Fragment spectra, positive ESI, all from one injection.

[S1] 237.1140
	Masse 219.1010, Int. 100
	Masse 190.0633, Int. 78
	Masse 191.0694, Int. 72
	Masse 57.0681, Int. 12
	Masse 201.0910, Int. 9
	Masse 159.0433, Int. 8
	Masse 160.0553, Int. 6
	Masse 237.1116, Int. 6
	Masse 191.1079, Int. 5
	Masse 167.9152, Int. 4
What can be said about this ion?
Ion C13H17O4+, likely [M+H]+ of C13H16O4; structure open. This scan alone may not settle the call. Confidence 0.83. It comes off at 5.8 min.
Possible structures for C13H18O5 [M+H-H2O]+ (probability): Phomalone, CCCC(=O)c1c(OC)cc(O)c(CCO)c1O: 0.16; not listed: 0.84
Assigned peaks: 237.1116: C13H17O4+ (precursor); 219.1010: C13H15O3+ loss of H2O; 201.0910: C13H13O2+ loss of 2 H2O; 191.0694: C11H11O3+ loss of C2H6O; 159.0433: C10H7O2+ loss of C3H10O2

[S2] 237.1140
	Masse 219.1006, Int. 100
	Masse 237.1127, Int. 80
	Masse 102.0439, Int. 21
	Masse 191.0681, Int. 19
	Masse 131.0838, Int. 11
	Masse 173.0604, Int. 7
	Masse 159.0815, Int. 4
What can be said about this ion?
Precursor loses H2O to 219.1006. Candidate ion formulas, none certain: C13H17O4+ 0.95. The first would be C13H16O4 as [M+H]+. Assuming C13H17O4+: fragments: 219.1006 C13H15O3+, 191.0681 C11H11O3+, 131.0838 C10H11+. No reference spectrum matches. It comes off at 5.8 min.

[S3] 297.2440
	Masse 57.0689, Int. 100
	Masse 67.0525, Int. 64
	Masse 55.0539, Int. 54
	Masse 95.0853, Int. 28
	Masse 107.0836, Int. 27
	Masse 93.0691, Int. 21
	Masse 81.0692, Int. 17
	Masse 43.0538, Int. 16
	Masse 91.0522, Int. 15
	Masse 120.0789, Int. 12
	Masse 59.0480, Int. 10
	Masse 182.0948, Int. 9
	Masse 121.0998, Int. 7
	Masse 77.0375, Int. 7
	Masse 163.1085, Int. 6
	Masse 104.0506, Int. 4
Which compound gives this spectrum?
By mass alone: 95.0853 C7H11+, 93.0691 C7H9+, 81.0692 C6H9+, 77.0375 C6H5+, 59.0480 C3H7O+, 57.0689 C4H9+, 55.0539 C4H7+, 43.0538 C3H7+. No confident formula. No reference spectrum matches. It comes off at 5.8 min.

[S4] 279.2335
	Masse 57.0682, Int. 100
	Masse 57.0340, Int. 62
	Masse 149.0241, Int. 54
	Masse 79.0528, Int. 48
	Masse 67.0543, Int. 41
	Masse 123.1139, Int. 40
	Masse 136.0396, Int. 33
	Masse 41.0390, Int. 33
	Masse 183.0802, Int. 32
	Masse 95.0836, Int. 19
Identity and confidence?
Ion formula probably C18H31O2+. Some main peaks are unassigned, so the spectrum may be mixed. It comes off at 5.8 min.

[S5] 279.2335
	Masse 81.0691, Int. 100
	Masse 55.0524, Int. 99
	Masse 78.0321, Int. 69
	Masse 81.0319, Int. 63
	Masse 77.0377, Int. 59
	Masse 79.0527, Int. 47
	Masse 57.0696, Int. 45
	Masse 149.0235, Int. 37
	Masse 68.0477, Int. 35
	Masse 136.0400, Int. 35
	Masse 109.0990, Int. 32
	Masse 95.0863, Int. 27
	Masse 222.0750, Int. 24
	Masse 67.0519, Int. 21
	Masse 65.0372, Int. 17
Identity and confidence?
Ion formula probably C18H31O2+. This scan alone may not settle the call. Some main peaks are unassigned, so the spectrum may be mixed. It comes off at 5.8 min.

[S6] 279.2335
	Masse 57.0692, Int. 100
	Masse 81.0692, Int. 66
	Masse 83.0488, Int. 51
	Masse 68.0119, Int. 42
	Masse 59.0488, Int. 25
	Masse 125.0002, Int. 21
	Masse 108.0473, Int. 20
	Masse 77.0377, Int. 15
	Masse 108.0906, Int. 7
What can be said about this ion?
Ion formula probably C18H31O2+. Confidence 0.84. It comes off at 5.9 min.
Assigned peaks: 83.0488: C5H7O+ loss of C13H24O; 81.0692: C6H9+ loss of C12H22O2; 77.0377: C6H5+; 59.0488: C3H7O+; 57.0692: C4H9+

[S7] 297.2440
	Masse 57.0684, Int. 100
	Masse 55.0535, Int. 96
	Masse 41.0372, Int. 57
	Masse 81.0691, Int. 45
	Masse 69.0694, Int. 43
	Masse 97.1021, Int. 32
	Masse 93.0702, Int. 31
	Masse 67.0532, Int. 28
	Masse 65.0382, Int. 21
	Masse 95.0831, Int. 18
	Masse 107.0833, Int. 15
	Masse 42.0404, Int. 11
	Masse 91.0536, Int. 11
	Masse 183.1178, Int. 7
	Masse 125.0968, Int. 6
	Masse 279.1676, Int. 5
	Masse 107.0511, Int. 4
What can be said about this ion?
The ion is C18H33O3+. This scan alone may not settle the call. Confidence 0.97. It comes off at 5.9 min.
Assigned peaks: 93.0702: C7H9+; 91.0536: C7H7+; 81.0691: C6H9+; 69.0694: C5H9+; 67.0532: C5H7+; 65.0382: C5H5+; 55.0535: C4H7+

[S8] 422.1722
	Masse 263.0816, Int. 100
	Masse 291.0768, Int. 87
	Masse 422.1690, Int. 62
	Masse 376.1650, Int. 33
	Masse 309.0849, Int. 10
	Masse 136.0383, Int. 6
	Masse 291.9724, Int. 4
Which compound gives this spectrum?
Ion C23H24N3O5+, likely [M+H]+ of C23H23N3O5; structure open. This scan alone may not settle the call. Confidence 0.73. It comes off at 5.9 min.
Assigned peaks: 422.1690: C23H24N3O5+ (precursor); 376.1650: C22H22N3O3+ loss of CH2O2; 309.0849: C17H13N2O4+ loss of C6H11NO; 136.0383: C7H6NO2+

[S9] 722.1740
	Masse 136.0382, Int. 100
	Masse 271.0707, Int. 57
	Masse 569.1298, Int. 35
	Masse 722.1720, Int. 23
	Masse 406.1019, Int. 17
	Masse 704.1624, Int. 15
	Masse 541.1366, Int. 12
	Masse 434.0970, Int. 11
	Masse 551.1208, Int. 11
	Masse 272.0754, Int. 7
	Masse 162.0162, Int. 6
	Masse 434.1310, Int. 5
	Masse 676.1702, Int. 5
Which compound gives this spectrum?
Candidate ion formulas, none certain: C28H37NO19P+ 0.47. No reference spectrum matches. It comes off at 6.0 min.

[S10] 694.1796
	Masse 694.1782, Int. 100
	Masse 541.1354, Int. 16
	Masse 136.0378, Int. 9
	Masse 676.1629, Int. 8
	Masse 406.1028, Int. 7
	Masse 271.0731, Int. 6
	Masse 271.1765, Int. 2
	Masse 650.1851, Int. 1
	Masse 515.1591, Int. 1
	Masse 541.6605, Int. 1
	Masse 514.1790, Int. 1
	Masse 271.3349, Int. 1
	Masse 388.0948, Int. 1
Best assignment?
Precursor loses H2O to 676.1629. Candidate ion formulas, none certain: C34H32NO15+ 0.18. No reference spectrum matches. It comes off at 6.0 min.

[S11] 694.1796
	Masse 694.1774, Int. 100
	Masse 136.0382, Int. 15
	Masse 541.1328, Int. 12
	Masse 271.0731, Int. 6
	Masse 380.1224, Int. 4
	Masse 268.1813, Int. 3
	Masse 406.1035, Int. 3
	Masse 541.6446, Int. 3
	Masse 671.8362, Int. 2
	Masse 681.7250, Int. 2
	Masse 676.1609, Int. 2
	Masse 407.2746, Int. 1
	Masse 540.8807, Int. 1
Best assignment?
Precursor loses H2O to 676.1609. Candidate ion formulas, none certain: C34H32NO15+ 0.18. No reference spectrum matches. It comes off at 6.1 min.

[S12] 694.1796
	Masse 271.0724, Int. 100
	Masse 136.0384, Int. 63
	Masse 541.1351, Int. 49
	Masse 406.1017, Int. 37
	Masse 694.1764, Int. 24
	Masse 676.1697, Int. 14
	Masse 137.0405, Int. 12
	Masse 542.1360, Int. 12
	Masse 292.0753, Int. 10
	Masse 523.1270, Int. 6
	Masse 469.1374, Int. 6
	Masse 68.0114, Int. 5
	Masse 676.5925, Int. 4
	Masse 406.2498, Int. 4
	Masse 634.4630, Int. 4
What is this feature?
Candidate ion formulas, none certain: C34H32NO15+ 0.41. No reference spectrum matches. It comes off at 6.1 min.

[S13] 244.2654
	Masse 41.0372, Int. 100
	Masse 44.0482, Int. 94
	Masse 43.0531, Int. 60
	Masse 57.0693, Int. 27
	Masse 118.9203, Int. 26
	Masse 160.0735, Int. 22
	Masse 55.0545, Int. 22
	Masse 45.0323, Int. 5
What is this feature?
Ion C15H34NO+, likely [M+H]+ of C15H33NO; structure open. Confidence 0.94. It comes off at 6.1 min.
Possible structures for C15H33NO [M+H]+ (probability): 2-(tridecan-2-ylamino)ethanol, CCCCCCCCCCCC(C)NCCO: 0.45; 2-tridecoxyethanamine, CCCCCCCCCCCCCOCCN: 0.05; not listed: 0.50
Assigned peaks: 57.0693: C4H9+ loss of C11H25NO; 55.0545: C4H7+ loss of C11H27NO; 45.0323: C2H5O+ loss of C13H29N; 44.0482: C2H6N+; 43.0531: C3H7+

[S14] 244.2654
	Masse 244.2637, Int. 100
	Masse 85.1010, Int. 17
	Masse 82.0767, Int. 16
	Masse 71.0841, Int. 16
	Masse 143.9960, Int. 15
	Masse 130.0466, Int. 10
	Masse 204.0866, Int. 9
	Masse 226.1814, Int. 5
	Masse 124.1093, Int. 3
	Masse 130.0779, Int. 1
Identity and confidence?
Ion formula probably C15H34NO+. Confidence 0.74. It comes off at 6.1 min.
Assigned peaks: 244.2637: C15H34NO+ (precursor); 85.1010: C6H13+ loss of C9H21NO; 71.0841: C5H11+ loss of C10H23NO

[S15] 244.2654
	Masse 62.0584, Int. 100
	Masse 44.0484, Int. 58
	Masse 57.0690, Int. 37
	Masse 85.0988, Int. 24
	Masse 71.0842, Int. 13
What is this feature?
Ion C15H34NO+, likely [M+H]+ of C15H33NO; structure open. Some main peaks are unassigned, so the spectrum may be mixed. It comes off at 6.1 min.

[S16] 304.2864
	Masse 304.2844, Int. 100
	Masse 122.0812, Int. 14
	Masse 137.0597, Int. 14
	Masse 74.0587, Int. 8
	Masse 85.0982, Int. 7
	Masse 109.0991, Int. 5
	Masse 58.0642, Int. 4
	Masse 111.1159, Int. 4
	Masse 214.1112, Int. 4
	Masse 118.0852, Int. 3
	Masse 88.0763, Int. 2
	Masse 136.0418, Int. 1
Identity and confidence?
Ion formula probably C17H38NO3+. Confidence 0.68. It comes off at 6.1 min.
Assigned peaks: 304.2844: C17H38NO3+ (precursor); 122.0812: C4H12NO3+ loss of C13H26; 118.0852: C5H12NO2+ loss of C12H26O; 111.1159: C8H15+ loss of C9H23NO3; 74.0587: C3H8NO+; 58.0642: C3H8N+

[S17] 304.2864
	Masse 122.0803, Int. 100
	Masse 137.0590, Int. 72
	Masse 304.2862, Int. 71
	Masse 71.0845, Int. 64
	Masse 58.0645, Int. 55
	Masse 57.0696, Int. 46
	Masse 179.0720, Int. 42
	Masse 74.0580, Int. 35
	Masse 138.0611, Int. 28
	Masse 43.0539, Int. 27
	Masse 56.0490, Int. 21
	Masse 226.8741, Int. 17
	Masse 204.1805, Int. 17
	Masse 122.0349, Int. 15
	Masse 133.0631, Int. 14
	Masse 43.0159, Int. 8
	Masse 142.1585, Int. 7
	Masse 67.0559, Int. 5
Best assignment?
Candidate ion formulas, none certain: C17H38NO3+ 0.63. Assuming C17H38NO3+: fragment formulas: 142.1585 C9H20N+, 122.0803 C4H12NO3+, 71.0845 C5H11+, 58.0645 C3H8N+, 57.0696 C4H9+, 56.0490 C3H6N+, 43.0539 C3H7+. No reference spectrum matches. It comes off at 6.1 min.

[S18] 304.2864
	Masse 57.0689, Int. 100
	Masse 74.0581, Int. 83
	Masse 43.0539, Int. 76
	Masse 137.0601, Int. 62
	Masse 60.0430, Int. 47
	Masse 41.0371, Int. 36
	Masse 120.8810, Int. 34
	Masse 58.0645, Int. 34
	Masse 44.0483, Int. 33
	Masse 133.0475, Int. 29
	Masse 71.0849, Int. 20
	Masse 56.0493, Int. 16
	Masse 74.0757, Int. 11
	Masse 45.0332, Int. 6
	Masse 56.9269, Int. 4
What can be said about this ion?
Ion formula probably C17H38NO3+. Confidence 0.81. It comes off at 6.2 min.
Assigned peaks: 71.0849: C5H11+; 60.0430: C2H6NO+; 58.0645: C3H8N+; 57.0689: C4H9+; 56.0493: C3H6N+; 45.0332: C2H5O+; 44.0483: C2H6N+; 43.0539: C3H7+

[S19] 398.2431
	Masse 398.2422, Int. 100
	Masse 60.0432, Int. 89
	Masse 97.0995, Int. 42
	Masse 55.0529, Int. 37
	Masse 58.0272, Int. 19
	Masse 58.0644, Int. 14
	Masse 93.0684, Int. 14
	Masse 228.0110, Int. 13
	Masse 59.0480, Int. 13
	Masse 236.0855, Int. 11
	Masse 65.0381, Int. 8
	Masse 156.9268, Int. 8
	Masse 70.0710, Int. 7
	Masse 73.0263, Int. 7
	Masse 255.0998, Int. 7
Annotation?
By mass alone: 97.0995 C7H13+, 65.0381 C5H5+, 60.0432 C2H6NO+, 59.0480 C3H7O+, 58.0644 C3H8N+, 55.0529 C4H7+. No confident formula. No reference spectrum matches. It comes off at 6.2 min.

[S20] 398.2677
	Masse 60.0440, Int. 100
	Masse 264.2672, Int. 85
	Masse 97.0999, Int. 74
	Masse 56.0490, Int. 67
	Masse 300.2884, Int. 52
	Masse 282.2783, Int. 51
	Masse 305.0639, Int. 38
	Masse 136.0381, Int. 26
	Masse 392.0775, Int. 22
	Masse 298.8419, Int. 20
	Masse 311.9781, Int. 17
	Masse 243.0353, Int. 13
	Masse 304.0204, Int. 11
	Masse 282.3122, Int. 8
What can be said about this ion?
Probably SPBP 18:0;O3, C18H40NO6P, as [M+H]+. Confidence 0.77. It comes off at 6.3 min.
Assigned peaks: 300.2884: C18H38NO2+ loss of H3PO4; 136.0381: C7H6NO2+; 97.0999: C7H13+; 60.0440: C2H6NO+; 56.0490: C3H6N+

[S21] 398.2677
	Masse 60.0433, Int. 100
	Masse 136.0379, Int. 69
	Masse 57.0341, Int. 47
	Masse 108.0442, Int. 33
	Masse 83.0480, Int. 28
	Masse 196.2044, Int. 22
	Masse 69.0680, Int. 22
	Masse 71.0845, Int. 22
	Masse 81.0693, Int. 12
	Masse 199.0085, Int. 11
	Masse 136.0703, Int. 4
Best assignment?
Probably SPBP 18:0;O3, C18H40NO6P, as [M+H]+. This scan alone may not settle the call. Confidence 0.72. It comes off at 6.3 min.
Assigned peaks: 196.2044: C13H26N+; 136.0379: C7H6NO2+; 108.0442: C6H6NO+; 83.0480: C5H7O+; 81.0693: C6H9+; 71.0845: C5H11+; 60.0433: C2H6NO+; 57.0341: C3H5O+

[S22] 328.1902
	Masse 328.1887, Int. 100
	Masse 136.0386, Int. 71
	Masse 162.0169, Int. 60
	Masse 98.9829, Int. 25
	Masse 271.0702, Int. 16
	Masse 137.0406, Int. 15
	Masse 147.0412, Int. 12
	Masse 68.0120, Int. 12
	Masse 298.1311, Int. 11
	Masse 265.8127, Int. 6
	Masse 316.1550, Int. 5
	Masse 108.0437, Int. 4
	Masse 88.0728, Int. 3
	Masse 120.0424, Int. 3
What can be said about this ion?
Ion formula probably C13H31NO6P+. This scan alone may not settle the call. It comes off at 6.3 min.

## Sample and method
Sample origin: Aspergillus parvulus
Mass spectrometer: 6545 Q-TOF LC/MS
Medium: malt extract autolysate agar (Oxoid)
Setting: agar plate screening
Strain: IBT 22039
Dataset: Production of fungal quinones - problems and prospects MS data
